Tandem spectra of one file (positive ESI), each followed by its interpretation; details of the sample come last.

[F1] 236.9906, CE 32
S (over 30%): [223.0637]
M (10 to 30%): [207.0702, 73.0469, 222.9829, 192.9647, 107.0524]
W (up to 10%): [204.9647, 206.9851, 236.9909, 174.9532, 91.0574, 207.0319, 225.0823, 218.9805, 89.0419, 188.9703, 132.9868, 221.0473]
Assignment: Likely siloxane background ion. Confidence 0.95. The spectrum may be mixed. RT = 307 s

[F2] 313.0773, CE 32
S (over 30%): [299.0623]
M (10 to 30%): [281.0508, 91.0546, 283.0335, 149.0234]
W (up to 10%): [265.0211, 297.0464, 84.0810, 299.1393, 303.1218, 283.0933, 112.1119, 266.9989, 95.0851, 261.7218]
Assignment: Neutral losses: CH4O to 281.0508. Low-mass fragments fit 91.0546 C7H7+. Formula: undetermined. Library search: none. RT = 307 s

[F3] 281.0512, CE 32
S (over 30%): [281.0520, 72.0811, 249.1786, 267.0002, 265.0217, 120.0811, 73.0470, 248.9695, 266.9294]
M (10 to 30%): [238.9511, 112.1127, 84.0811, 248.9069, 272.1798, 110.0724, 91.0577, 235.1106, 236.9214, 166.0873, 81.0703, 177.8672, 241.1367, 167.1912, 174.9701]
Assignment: Likely siloxane background ion. A better scan would help confirm this. Confidence 0.93. The spectrum may be mixed. RT = 307 s

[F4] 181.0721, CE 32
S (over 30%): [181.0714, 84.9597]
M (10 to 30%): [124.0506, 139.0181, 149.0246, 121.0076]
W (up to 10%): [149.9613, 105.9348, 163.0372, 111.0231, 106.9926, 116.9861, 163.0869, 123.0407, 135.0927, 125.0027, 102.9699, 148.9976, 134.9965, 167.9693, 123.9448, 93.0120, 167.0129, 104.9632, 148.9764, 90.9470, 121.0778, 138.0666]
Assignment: Composition C7H9N4O2+; not identified further. The spectrum may be mixed. RT = 308 s

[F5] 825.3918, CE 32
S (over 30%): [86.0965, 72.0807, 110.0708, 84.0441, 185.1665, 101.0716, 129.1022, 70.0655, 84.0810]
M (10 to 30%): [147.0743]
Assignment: Low-mass fragments fit 129.1022 C6H13N2O+, 101.0716 C4H9N2O+, 86.0965 C5H12N+, 84.0810 C5H10N+, 84.0441 C4H6NO+, 72.0807 C4H10N+, 70.0655 C4H8N+. Formula: undetermined. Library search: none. The spectrum may be mixed. RT = 311 s

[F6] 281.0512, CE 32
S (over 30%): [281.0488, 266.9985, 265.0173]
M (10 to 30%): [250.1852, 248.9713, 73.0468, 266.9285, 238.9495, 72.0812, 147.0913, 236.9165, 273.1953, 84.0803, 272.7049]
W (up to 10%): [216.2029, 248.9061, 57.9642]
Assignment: Likely siloxane background ion. A better scan would help confirm this. Confidence 0.93. RT = 312 s

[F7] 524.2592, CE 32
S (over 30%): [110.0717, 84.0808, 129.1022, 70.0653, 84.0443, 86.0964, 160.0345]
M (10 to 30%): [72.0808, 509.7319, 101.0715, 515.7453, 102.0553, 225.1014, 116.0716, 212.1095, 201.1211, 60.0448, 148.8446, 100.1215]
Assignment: Low-mass fragments fit 129.1022 C6H13N2O+, 110.0717 C5H8N3+, 102.0553 C4H8NO2+, 101.0715 C4H9N2O+, 86.0964 C5H12N+, 84.0808 C5H10N+, 84.0443 C4H6NO+, 72.0808 C4H10N+, 70.0653 C4H8N+, 60.0448 C2H6NO+. Formula: undetermined. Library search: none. The spectrum may be mixed. RT = 312 s

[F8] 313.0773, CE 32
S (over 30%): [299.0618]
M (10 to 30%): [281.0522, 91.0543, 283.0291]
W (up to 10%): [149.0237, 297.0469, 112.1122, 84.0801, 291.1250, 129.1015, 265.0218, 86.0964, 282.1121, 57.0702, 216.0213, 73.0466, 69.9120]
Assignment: Neutral losses: CH4O to 281.0522. Low-mass fragments fit 91.0543 C7H7+. Formula: undetermined. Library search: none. RT = 312 s

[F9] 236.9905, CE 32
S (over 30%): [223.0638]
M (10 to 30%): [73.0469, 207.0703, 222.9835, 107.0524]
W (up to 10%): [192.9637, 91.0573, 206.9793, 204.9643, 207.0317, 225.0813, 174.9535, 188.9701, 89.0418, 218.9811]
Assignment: Likely siloxane background ion. Confidence 0.95. The spectrum may be mixed. RT = 313 s

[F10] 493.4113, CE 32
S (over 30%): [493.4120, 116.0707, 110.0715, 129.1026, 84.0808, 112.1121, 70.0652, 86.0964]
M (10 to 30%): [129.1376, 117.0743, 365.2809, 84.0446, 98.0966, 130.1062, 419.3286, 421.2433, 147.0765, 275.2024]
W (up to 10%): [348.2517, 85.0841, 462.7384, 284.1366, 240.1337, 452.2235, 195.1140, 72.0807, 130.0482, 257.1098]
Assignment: Low-mass fragments fit 147.0765 C5H11N2O3+, 129.1026 C6H13N2O+, 116.0707 C5H10NO2+, 112.1121 C7H14N+, 110.0715 C5H8N3+, 98.0966 C6H12N+, 86.0964 C5H12N+, 84.0808 C5H10N+, 84.0446 C4H6NO+, 72.0807 C4H10N+, 70.0652 C4H8N+. Formula candidates: C28H53N4O3+ (74% of fragment height). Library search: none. The spectrum may be mixed. RT = 314 s

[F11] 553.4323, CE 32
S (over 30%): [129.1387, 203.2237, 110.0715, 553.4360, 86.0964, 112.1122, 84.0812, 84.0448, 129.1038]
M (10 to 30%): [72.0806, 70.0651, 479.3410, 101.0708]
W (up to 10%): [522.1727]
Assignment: Low-mass fragments fit 129.1387 C7H17N2+, 112.1122 C7H14N+, 110.0715 C5H8N3+, 101.0708 C4H9N2O+, 86.0964 C5H12N+, 84.0812 C5H10N+, 84.0448 C4H6NO+, 72.0806 C4H10N+, 70.0651 C4H8N+. Formula candidates: C30H57N4O5+ (85% of fragment height). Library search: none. The spectrum may be mixed. RT = 315 s

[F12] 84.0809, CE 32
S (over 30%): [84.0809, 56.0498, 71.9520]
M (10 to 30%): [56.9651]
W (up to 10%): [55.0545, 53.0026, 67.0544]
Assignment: Composition C5H10N+; not identified further. A better scan would help confirm this. Confidence 0.97. The spectrum may be mixed. RT = 317 s.
Assigned peaks: 84.0809: C5H10N+ (precursor); 67.0544: C5H7+ (loss of NH3); 56.0498: C3H6N+ (loss of C2H4); 55.0545: C4H7+ (loss of CH3N)
Structure candidates for C5H11NO [M+H-H2O]+, most likely first: N-Butylformamide, CCCCNC=O: 0.08; Pentanamide, CCCCC(N)=O: 0.04; N-Isobutylformamide, CC(C)CNC=O: 0.03; Diethylformamide, CCN(C=O)CC: 0.03; other: 0.82

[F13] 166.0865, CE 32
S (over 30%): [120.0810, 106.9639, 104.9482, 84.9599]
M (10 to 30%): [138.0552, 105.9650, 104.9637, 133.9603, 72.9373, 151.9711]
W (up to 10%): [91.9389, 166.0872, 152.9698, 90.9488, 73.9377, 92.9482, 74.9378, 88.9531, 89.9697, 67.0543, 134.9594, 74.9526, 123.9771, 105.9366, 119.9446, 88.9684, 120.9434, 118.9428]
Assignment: Composition C9H12NO2+; not identified further. Some main peaks are unassigned, so the spectrum may be mixed. The spectrum may be mixed. RT = 317 s

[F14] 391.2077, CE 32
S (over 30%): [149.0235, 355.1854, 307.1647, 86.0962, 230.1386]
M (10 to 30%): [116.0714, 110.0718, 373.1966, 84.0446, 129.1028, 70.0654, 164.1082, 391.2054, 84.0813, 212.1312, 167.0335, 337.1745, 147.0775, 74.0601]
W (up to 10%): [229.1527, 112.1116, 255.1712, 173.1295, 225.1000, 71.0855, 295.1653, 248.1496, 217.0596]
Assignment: C17H31N2O8+; most likely C17H30N2O8 as [M+H]+. No structure assigned. Likely class: Carboxylic acids and derivatives. A better scan would help confirm this. Confidence 0.92. The spectrum may be mixed. RT = 318 s.
Assigned peaks: 391.2054: C17H31N2O8+ (precursor); 373.1966: C17H29N2O7+ (loss of H2O); 307.1647: C16H23N2O4+ (loss of CH8O4); 295.1653: C15H23N2O4+ (loss of C2H8O4); 255.1712: C13H23N2O3+; 248.1496: C11H22NO5+; 230.1386: C11H20NO4+; 212.1312: C14H16N2+•; 173.1295: C8H17N2O2+; 167.0335: C8H7O4+; 149.0235: C8H5O3+; 147.0775: C5H11N2O3+; 129.1028: C6H13N2O+; 116.0714: C5H10NO2+; 112.1116: C7H14N+; 86.0962: C5H12N+; 84.0813: C5H10N+; 84.0446: C4H6NO+; 74.0601: C3H8NO+; 71.0855: C5H11+; 70.0654: C4H8N+
Structure candidates for C17H30N2O8 [M+H]+, most likely first: CC(C)CC(NCC(=O)C(O)C(O)C(O)CO)C(=O)N1CCCC1C(=O)O (in silico): 0.13; other: 0.87

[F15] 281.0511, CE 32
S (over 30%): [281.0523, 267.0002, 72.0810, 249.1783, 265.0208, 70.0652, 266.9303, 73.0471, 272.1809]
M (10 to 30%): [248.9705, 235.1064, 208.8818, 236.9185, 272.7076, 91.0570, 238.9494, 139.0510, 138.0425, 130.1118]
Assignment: Likely siloxane background ion. A better scan would help confirm this. Confidence 0.93. The spectrum may be mixed. RT = 318 s

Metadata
Sample origin: Homo sapiens
Mass spectrometer: Thermo Q Exactive HF-X Orbitrap
Study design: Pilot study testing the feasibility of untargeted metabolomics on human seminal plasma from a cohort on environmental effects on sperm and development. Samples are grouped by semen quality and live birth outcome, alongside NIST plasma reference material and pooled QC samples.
Birth outcome: Not-live birth
Clinical group: low semen quality
Material: seminal plasma
This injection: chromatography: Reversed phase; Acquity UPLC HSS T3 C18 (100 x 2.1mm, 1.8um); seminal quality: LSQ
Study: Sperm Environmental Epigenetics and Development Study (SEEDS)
